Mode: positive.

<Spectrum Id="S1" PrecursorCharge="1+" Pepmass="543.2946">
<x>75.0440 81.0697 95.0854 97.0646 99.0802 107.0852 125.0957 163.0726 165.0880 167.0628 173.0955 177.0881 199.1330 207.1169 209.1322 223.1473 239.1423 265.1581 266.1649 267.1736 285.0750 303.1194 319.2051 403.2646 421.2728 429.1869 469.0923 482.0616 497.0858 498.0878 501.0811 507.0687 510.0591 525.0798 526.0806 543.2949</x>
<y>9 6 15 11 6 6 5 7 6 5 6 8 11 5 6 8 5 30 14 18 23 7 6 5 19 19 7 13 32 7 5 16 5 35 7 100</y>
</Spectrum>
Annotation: Small ions: 125.0957 C8H13O+, 107.0852 C8H11+, 99.0802 C6H11O+, 97.0646 C6H9O+, 95.0854 C7H11+, 81.0697 C6H9+, 75.0440 C3H7O2+. No confident formula. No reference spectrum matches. Retention time: 297 s.

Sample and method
Sample origin: Alternaria
Acquired on: Q Exactive
Preparation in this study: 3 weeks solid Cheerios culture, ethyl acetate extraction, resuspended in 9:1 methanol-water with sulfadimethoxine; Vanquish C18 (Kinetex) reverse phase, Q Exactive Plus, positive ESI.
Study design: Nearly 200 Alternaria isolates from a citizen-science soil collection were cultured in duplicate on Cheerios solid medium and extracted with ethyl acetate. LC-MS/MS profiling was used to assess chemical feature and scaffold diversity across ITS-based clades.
Time: 3 weeks
Method: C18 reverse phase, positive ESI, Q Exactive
Extract: ethyl acetate
Material: fungal culture extract
Study: Chemical and Genetic Fungal Diversity
